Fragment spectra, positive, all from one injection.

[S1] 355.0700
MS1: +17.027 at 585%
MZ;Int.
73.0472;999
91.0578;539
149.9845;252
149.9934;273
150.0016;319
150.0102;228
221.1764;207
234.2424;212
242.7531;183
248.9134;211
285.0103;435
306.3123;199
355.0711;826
Likely siloxane background ion. A better scan would help confirm this. Confidence 0.93. tR 3.3 min. Collision energy 35.

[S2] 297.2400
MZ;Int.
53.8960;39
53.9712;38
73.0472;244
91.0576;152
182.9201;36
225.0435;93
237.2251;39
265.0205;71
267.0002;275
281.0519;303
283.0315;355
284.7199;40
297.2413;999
Ion formula C16H34NaO3+; adduct and structure open. This ion alone may not settle the call. Some main peaks are unassigned, so the spectrum may be mixed. The spectrum may be mixed. tR 3.3 min. Collision energy 35.

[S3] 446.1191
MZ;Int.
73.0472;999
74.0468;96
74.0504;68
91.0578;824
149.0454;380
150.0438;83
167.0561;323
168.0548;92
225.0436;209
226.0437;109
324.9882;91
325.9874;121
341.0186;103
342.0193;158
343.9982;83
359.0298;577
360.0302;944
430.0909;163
Likely siloxane background ion. Confidence 0.95. tR 3.3 min. Collision energy 35.

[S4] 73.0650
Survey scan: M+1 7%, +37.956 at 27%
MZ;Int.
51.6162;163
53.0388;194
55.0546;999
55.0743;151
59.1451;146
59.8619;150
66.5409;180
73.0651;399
Ion formula C4H9O+; adduct and structure open. A better scan would help confirm this. Confidence 0.98. tR 3.3 min. Collision energy 35.
Peak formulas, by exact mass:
- 73.0651 C4H9O+ precursor
- 55.0546 C4H7+ (H2O lost)
Chance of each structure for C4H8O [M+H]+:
- Butanone, CCC(C)=O 29%
- 2-methylpropanal, CC(C)C=O 19%
- Butanal, CCCC=O 8%
- none of these 44%

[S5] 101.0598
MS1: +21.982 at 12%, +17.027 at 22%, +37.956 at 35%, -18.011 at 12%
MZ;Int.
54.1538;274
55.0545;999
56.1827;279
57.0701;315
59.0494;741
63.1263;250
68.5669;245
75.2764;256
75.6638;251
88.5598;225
C5H9O2+; most likely C5H8O2 as [M+H]+. No structure assigned. Confidence 0.77. tR 3.3 min. Collision energy 35.
Peak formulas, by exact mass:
- 59.0494 C3H7O+ (C2H2O lost)
- 57.0701 C4H9+ (CO2 lost)
- 55.0545 C4H7+ (CH2O2 lost)
Chance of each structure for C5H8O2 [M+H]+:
- Acetylacetone, CC(=O)CC(C)=O 37%
- CCC(=O)C(C)=O 23%
- Allyl acetate, C=CCOC(C)=O 9%
- none of these 31%

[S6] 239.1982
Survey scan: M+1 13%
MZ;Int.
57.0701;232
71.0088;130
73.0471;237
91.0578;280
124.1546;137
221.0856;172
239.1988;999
Likely siloxane background ion. Confidence 0.95. tR 3.4 min. Collision energy 35.

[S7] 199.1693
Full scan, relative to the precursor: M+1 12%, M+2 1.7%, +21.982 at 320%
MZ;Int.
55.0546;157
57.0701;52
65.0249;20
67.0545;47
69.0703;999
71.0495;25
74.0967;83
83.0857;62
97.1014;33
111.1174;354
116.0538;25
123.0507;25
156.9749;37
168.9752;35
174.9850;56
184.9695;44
C12H23O2+; most likely C12H22O2 as [M+H]+. No structure assigned. Confidence 0.87. tR 3.4 min. Collision energy 35.
Peak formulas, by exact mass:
- 111.1174 C8H15+ (C4H8O2 lost)
- 83.0857 C6H11+
- 69.0703 C5H9+
- 67.0545 C5H7+
- 57.0701 C4H9+
- 55.0546 C4H7+

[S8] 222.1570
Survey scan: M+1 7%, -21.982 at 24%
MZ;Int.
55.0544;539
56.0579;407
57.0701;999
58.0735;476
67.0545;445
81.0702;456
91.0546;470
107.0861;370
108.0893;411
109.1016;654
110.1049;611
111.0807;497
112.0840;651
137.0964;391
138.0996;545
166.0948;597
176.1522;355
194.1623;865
Ion formula C14H21O2+; adduct and structure open. The selected precursor is its M+1 isotope peak. tR 3.4 min. Collision energy 35.

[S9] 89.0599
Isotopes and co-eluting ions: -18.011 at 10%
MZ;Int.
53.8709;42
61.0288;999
C4H9O2+; most likely C4H8O2 as [M+H]+. No structure assigned. A better scan would help confirm this. Confidence 0.71. tR 3.4 min. Collision energy 35.
Peak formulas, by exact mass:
- 61.0288 C2H5O2+ (C2H4 lost)
Chance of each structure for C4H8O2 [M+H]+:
- Ethyl acetate, CCOC(C)=O 47%
- Isopropyl formate, CC(C)OC=O 7%
- 2-methyloxetan-2-ol, CC1(O)CCO1 3%
- none of these 43%

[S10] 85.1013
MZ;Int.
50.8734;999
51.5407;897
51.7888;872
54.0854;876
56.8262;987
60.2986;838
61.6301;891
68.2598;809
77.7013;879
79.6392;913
Tentative composition C6H13+. A better scan would help confirm this. Some main peaks are unassigned, so the spectrum may be mixed. The spectrum may be mixed. tR 3.4 min. Collision energy 35.

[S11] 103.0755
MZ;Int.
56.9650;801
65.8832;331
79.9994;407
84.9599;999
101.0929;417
C5H11O2+; most likely C5H10O2 as [M+H]+. No structure assigned. Some main peaks are unassigned, so the spectrum may be mixed. The spectrum may be mixed. tR 3.4 min. Collision energy 35.

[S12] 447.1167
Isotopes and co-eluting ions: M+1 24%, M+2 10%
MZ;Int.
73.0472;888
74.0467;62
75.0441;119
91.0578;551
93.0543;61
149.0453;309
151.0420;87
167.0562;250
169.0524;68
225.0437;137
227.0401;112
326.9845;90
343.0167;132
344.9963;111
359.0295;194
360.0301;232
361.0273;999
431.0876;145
Low-mass fragments fit 149.0453 C5H9O5+, 75.0441 C3H7O2+. tR 3.4 min. Collision energy 35.

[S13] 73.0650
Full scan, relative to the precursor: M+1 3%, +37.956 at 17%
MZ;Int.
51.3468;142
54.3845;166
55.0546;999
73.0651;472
Ion formula C4H9O+; adduct and structure open. A better scan would help confirm this. Confidence 0.98. tR 3.4 min. Collision energy 35.
Peak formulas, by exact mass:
- 73.0651 C4H9O+ precursor
- 55.0546 C4H7+ (H2O lost)
Chance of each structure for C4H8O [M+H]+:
- 2-methylpropanal, CC(C)C=O 32%
- Butanone, CCC(C)=O 11%
- Butanal, CCCC=O 6%
- none of these 51%

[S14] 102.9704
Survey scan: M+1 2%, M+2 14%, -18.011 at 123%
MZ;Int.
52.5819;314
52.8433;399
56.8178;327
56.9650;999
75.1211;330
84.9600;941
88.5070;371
Likely inorganic or metal-containing ion. Confidence 0.80. tR 3.4 min. Collision energy 35.

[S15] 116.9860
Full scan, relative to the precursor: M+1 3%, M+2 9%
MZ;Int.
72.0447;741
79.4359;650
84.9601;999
Likely inorganic or metal-containing ion. A better scan would help confirm this. Confidence 0.78. tR 3.4 min. Collision energy 35.

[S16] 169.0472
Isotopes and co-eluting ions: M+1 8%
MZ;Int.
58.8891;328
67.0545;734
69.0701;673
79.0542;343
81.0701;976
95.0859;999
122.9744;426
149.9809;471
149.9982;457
C6H10NaO4+; most likely C6H10O4 as [M+Na]+. No structure assigned. A better scan would help confirm this. Confidence 0.81. tR 3.4 min. Collision energy 35.
Peak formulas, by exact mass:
- 67.0545 C5H7+
Chance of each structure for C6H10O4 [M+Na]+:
- adipic acid, O=C(O)CCCCC(=O)O 34%
- 2-Methylglutaric acid, CC(CCC(=O)O)C(=O)O 4%
- 3-Methylglutaric acid, CC(CC(=O)O)CC(=O)O 3%
- 2-ethylsuccinic acid, CCC(CC(=O)O)C(=O)O 3%
- none of these 56%

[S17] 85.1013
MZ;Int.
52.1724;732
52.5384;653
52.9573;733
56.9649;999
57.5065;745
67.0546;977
Tentative composition C6H13+. Some main peaks are unassigned, so the spectrum may be mixed. The spectrum may be mixed. tR 3.5 min. Collision energy 35.

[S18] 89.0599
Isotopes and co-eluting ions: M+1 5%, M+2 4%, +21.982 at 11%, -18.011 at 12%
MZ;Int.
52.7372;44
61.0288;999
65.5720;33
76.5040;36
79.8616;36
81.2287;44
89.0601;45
Tentatively Ethyl acetate, CCOC(C)=O (C4H8O2, [M+H]+). A better scan would help confirm this. Confidence 0.54. tR 3.5 min. Collision energy 35.
Peak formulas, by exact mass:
- 89.0601 C4H9O2+ precursor
- 61.0288 C2H5O2+ (C2H4 lost)
Chance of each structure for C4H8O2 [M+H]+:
- Ethyl acetate, CCOC(C)=O 54%
- Isopropyl formate, CC(C)OC=O 7%
- 1,3-Dioxane, C1COCOC1 3%
- none of these 36%

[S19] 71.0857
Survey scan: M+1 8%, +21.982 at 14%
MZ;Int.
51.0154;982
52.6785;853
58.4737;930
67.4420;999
Ion formula C5H11+; adduct and structure open. Possibly formed in the source. Some main peaks are unassigned, so the spectrum may be mixed. tR 3.5 min. Collision energy 35.

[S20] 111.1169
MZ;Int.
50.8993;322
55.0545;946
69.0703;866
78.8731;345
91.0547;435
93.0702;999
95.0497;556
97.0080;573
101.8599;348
Ion formula C8H15+; adduct and structure open. Some main peaks are unassigned, so the spectrum may be mixed. The spectrum may be mixed. tR 3.5 min. Collision energy 35.

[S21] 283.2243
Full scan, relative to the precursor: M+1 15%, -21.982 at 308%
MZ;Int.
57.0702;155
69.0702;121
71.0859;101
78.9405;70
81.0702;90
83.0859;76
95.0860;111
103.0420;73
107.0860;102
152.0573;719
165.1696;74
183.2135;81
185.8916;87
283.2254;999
Ion formula C15H32NaO3+; adduct and structure open. This ion alone may not settle the call. tR 3.5 min. Collision energy 35.

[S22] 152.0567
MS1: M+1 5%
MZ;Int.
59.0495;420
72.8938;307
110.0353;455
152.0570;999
Ion formula C5H6N5O+; adduct and structure open. tR 3.5 min. Collision energy 35.

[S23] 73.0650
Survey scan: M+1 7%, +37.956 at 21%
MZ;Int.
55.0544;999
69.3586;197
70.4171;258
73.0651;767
Ion formula C4H9O+; adduct and structure open. A better scan would help confirm this. Confidence 0.97. tR 3.5 min. Collision energy 35.
Peak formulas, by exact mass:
- 73.0651 C4H9O+ precursor
- 55.0544 C4H7+ (H2O lost)
Chance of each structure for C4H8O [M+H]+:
- 2-methylpropanal, CC(C)C=O 13%
- Butanone, CCC(C)=O 7%
- Butanal, CCCC=O 3%
- none of these 77%

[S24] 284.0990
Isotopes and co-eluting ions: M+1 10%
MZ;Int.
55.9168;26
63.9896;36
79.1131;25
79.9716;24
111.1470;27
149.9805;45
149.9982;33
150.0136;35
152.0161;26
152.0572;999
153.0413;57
C10H14N5O5+; most likely C10H13N5O5 as [M+H]+. No structure assigned. A better scan would help confirm this. Confidence 0.91. tR 3.5 min. Collision energy 35.
Peak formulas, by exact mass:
- 153.0413 C5H5N4O2+
- 152.0572 C5H6N5O+
Chance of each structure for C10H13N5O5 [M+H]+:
- Guanosine, Nc1nc2c(ncn2C2OC(CO)C(O)C2O)c(=O)[nH]1 9%
- Nc1[nH]c(=O)nc2c1ncn2C1(O)C(O)COC1CO 3%
- none of these 88%

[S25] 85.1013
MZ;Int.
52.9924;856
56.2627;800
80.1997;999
Tentative composition C6H13+. A better scan would help confirm this. Some main peaks are unassigned, so the spectrum may be mixed. The spectrum may be mixed. tR 3.5 min. Collision energy 35.

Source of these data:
Organism or sample type: Vibrio cholerae
Mass spectrometer: Thermo Fusion Orbitrap
Study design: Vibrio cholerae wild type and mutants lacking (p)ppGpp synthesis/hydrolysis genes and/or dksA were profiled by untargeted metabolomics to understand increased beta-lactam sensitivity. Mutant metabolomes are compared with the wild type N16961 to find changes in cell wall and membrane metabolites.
Material: bacterial cells
Strain: N16961 background
Method: rp pos
Sample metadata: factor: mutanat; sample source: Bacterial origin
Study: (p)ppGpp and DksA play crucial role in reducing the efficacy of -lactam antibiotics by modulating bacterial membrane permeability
